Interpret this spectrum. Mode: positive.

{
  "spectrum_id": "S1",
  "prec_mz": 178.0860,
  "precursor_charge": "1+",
  "ms2": {"72.0446": [100, "C3H6NO+ loss of C7H6O"], "73.0481": 2, "178.0861": [18, "C10H12NO2+ (precursor)"]}
}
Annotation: Likely formula C10H11NO2 ([M+H]+, ion C10H12NO2+). RT = 172 s

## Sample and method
Sample origin: Marinobacter
Mass spectrometer: Q Exactive
Preparation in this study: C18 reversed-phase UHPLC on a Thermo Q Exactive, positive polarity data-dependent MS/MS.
Study: Bacterial inhibitory zone exp 20190118
Accession: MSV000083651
